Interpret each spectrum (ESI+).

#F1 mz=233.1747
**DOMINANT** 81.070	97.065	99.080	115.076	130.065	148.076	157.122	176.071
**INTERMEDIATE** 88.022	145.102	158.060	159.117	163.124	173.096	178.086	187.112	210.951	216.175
Low-mass fragments fit 130.065 C9H8N+. Often a marker: 130.065 (indole methylene); isomers are possible. No formula scored well. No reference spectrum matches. It comes off at 374 s.

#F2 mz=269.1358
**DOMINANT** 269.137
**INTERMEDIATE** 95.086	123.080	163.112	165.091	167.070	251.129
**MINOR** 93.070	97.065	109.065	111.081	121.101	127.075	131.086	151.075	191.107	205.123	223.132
Ion formula probably C12H22NaO5+. Another ion of the same compound would help confirm this. It comes off at 375 s.
Peak formulas, by exact mass: 93.070 = C7H9+; 95.086 = C7H11+; 97.065 = C6H9O+; 109.065 = C7H9O+; 111.081 = C7H11O+; 121.101 = C9H13+; 123.080 = C8H11O+; 127.075 = C7H11O2+; 131.086 = C10H11+; 151.075 = C9H11O2+; 163.112 = C11H15O+; 165.091 = C10H13O2+; 167.070 = C9H11O3+; 191.107 = C12H15O2+; 269.137 = C12H22NaO5+ (precursor)

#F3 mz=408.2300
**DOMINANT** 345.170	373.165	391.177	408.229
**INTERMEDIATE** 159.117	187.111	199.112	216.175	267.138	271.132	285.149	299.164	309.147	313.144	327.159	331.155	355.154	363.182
Low-mass fragments fit 159.117 C12H15+. No formula scored well. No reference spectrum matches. It comes off at 375 s.

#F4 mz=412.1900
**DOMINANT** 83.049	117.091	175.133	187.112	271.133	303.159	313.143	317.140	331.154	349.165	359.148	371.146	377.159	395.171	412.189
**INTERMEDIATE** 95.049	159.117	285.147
Low-mass fragments fit 159.117 C12H15+. No formula scored well. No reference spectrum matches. It comes off at 375 s.

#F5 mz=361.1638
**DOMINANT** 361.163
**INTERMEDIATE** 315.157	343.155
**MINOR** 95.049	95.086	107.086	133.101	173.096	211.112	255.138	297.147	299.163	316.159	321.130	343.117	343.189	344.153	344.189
C20H25O6+; most likely C20H24O6 as [M+H]+. No structure assigned. It comes off at 376 s.
Peak formulas, by exact mass: 95.049 = C6H7O+; 95.086 = C7H11+; 107.086 = C8H11+; 133.101 = C10H13+; 173.096 = C12H13O+; 211.112 = C15H15O+; 255.138 = C17H19O2+; 297.147 = C19H21O3+; 299.163 = C19H23O3+; 343.155 = C20H23O5+; 361.163 = C20H25O6+ (precursor)

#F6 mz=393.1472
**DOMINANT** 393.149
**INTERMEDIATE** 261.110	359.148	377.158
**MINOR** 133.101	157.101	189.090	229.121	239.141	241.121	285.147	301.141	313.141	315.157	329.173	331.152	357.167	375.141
Reads as metal adduct ion. It comes off at 376 s.

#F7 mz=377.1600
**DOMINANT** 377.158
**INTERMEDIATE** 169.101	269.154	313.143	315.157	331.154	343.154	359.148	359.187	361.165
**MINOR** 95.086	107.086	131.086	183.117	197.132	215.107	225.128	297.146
Reads as metal adduct ion. It comes off at 376 s.

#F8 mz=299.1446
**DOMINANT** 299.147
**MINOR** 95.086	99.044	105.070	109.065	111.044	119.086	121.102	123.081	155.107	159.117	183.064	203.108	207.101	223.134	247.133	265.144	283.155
Low-mass fragments fit 159.117 C12H15+, 155.107 C9H15O2+, 121.102 C9H13+, 119.086 C9H11+, 105.070 C8H9+, 95.086 C7H11+. No formula scored well. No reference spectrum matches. It comes off at 378 s.

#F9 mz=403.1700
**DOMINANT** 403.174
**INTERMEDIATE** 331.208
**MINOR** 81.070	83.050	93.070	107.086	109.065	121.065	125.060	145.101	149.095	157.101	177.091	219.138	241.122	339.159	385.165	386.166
Ion formula probably C20H28NaO7+. This scan alone may not settle the call. It comes off at 380 s.
Peak formulas, by exact mass: 81.070 = C6H9+; 83.050 = C5H7O+; 93.070 = C7H9+; 107.086 = C8H11+; 109.065 = C7H9O+; 121.065 = C8H9O+; 125.060 = C7H9O2+; 145.101 = C11H13+; 149.095 = C10H13O+; 157.101 = C12H13+; 177.091 = C11H13O2+; 219.138 = C14H19O2+; 241.122 = C16H17O2+; 339.159 = C19H24NaO4+; 403.174 = C20H28NaO7+ (precursor)

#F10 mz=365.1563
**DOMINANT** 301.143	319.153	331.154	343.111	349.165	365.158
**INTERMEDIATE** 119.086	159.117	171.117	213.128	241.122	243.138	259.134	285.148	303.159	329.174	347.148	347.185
Ion formula probably C19H25O7+. This scan alone may not settle the call. It comes off at 381 s.
Peak formulas, by exact mass: 119.086 = C9H11+; 159.117 = C12H15+; 171.117 = C13H15+; 213.128 = C15H17O+; 241.122 = C16H17O2+; 243.138 = C16H19O2+; 259.134 = C16H19O3+; 285.148 = C18H21O3+; 301.143 = C18H21O4+; 303.159 = C18H23O4+; 319.153 = C18H23O5+; 347.148 = C19H23O6+; 365.158 = C19H25O7+ (precursor)

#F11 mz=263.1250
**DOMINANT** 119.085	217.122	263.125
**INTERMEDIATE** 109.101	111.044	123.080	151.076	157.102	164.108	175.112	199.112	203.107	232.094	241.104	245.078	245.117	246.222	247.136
Ion formula probably C13H20NaO4+. It comes off at 383 s.
Peak formulas, by exact mass: 109.101 = C8H13+; 111.044 = C6H7O2+; 119.085 = C9H11+; 123.080 = C8H11O+; 151.076 = C9H11O2+; 157.102 = C12H13+; 175.112 = C12H15O+; 203.107 = C13H15O2+; 263.125 = C13H20NaO4+ (precursor)

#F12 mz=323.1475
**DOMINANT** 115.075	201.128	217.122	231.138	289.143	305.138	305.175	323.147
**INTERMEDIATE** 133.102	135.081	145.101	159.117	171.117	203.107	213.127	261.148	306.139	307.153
Ion formula probably C17H23O6+. It comes off at 385 s.
Peak formulas, by exact mass: 115.075 = C6H11O2+; 133.102 = C10H13+; 135.081 = C9H11O+; 145.101 = C11H13+; 159.117 = C12H15+; 171.117 = C13H15+; 201.128 = C14H17O+; 203.107 = C13H15O2+; 213.127 = C15H17O+; 217.122 = C14H17O2+; 231.138 = C15H19O2+; 261.148 = C16H21O3+; 305.138 = C17H21O5+; 323.147 = C17H23O6+ (precursor)

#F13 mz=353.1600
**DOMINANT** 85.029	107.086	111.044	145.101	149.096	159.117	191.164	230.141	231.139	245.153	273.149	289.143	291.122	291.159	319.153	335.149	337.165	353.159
Ion formula probably C18H25O7+. It comes off at 387 s.
Peak formulas, by exact mass: 85.029 = C4H5O2+; 107.086 = C8H11+; 111.044 = C6H7O2+; 145.101 = C11H13+; 149.096 = C10H13O+; 159.117 = C12H15+; 231.139 = C15H19O2+; 245.153 = C16H21O2+; 273.149 = C17H21O3+; 289.143 = C17H21O4+; 291.122 = C16H19O5+; 291.159 = C17H23O4+; 335.149 = C18H23O6+; 353.159 = C18H25O7+ (precursor)

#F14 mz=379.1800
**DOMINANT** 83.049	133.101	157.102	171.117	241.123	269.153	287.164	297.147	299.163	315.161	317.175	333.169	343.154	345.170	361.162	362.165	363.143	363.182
Low-mass fragments fit 171.117 C13H15+, 157.102 C12H13+, 133.101 C10H13+. No formula scored well. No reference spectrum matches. It comes off at 388 s.

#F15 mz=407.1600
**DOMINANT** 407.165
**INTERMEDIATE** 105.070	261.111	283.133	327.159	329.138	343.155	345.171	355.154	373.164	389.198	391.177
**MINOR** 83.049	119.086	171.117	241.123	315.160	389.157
Low-mass fragments fit 171.117 C13H15+, 119.086 C9H11+, 105.070 C8H9+. No formula scored well. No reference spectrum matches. It comes off at 389 s.

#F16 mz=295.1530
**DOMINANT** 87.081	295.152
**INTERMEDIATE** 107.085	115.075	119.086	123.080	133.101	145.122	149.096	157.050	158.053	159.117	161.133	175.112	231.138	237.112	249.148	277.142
Precursor loses H2O to 277.142, CH2O2 to 249.148, CH2O2 + H2O to 231.138, C6H10O5 to 133.101. Low-mass fragments fit 161.133 C12H17+, 159.117 C12H15+, 133.101 C10H13+, 119.086 C9H11+, 107.085 C8H11+. No formula scored well. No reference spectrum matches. It comes off at 392 s.

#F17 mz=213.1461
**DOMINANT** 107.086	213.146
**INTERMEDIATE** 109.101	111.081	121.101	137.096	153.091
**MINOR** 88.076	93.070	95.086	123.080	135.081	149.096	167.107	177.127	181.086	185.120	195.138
No formula scored well. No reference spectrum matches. It comes off at 393 s.

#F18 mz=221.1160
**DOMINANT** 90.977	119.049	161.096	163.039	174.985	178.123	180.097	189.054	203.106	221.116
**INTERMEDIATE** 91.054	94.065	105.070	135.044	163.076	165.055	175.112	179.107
The ion is C13H17O3+. This scan alone may not settle the call. It comes off at 394 s.
Peak formulas, by exact mass: 91.054 = C7H7+; 105.070 = C8H9+; 119.049 = C8H7O+; 135.044 = C8H7O2+; 161.096 = C11H13O+; 163.039 = C9H7O3+; 163.076 = C10H11O2+; 165.055 = C9H9O3+; 175.112 = C12H15O+; 179.107 = C11H15O2+; 203.106 = C13H15O2+; 221.116 = C13H17O3+ (precursor)

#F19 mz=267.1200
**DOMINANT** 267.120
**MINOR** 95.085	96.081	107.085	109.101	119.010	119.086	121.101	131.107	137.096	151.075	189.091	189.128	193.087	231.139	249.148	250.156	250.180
C12H20NaO5+; most likely C12H20O5 as [M+Na]+. No structure assigned. It comes off at 395 s.
Peak formulas, by exact mass: 95.085 = C7H11+; 107.085 = C8H11+; 109.101 = C8H13+; 119.010 = C5H4NaO2+; 119.086 = C9H11+; 121.101 = C9H13+; 131.107 = C7H15O2+; 137.096 = C9H13O+; 151.075 = C9H11O2+; 189.091 = C12H13O2+; 193.087 = C11H13O3+; 267.120 = C12H20NaO5+ (precursor)

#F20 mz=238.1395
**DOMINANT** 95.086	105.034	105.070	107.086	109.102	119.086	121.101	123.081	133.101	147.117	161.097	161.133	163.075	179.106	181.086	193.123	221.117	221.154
Ion formula probably C11H21NNaO3+. Another ion of the same compound would help confirm this. It comes off at 396 s.
Peak formulas, by exact mass: 95.086 = C7H11+; 105.034 = C7H5O+; 105.070 = C8H9+; 107.086 = C8H11+; 109.102 = C8H13+; 119.086 = C9H11+; 121.101 = C9H13+; 123.081 = C8H11O+; 133.101 = C10H13+; 147.117 = C11H15+; 161.097 = C11H13O+; 179.106 = C11H15O2+

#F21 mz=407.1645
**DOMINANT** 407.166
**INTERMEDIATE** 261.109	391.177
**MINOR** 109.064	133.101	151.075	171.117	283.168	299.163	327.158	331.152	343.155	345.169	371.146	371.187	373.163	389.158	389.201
Precursor loses HCl to 371.187, 2 H2O to 371.146. Low-mass fragments fit 171.117 C13H15+, 133.101 C10H13+. No formula scored well. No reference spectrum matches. It comes off at 396 s.

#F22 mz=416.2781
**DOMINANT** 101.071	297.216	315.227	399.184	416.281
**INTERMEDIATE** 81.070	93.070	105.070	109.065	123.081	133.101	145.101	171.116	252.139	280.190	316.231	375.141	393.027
Ion formula probably C20H38N3O6+. This scan alone may not settle the call. It comes off at 396 s.
Peak formulas, by exact mass: 81.070 = C6H9+; 93.070 = C7H9+; 101.071 = C4H9N2O+; 105.070 = C8H9+; 109.065 = C7H9O+; 123.081 = C8H11O+; 133.101 = C10H13+; 145.101 = C11H13+; 171.116 = C13H15+; 280.190 = C16H26NO3+; 297.216 = C16H29N2O3+; 315.227 = C16H31N2O4+

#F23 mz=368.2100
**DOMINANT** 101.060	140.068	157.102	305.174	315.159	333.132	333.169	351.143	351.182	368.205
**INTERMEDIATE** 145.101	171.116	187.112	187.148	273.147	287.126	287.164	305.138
Low-mass fragments fit 171.116 C13H15+, 157.102 C12H13+, 145.101 C11H13+. No formula scored well. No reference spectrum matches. It comes off at 399 s.

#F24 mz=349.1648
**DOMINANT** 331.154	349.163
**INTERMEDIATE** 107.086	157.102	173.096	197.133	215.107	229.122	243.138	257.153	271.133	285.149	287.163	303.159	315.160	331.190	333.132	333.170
C19H25O6+; most likely C19H24O6 as [M+H]+. No structure assigned. It comes off at 400 s.
Peak formulas, by exact mass: 107.086 = C8H11+; 157.102 = C12H13+; 173.096 = C12H13O+; 197.133 = C15H17+; 215.107 = C14H15O2+; 229.122 = C15H17O2+; 243.138 = C16H19O2+; 257.153 = C17H21O2+; 271.133 = C17H19O3+; 285.149 = C18H21O3+; 287.163 = C18H23O3+; 303.159 = C18H23O4+; 331.154 = C19H23O5+; 333.132 = C18H21O6+; 349.163 = C19H25O6+ (precursor)

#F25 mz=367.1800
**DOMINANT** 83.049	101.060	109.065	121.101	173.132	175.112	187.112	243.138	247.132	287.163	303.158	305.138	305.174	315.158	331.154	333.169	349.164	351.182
Low-mass fragments fit 173.132 C13H17+, 121.101 C9H13+. No formula scored well. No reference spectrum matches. It comes off at 401 s.

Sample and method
Source given for the study: environmental samples
Acquired on: Q Exactive
Preparation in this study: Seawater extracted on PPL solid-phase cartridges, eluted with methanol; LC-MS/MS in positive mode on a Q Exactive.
Sample metadata: extract: PPL solid-phase extraction; method: positive mode; material: seawater dissolved organic matter
Project: Marine DOM Hawaii K-Bay Survey
Repository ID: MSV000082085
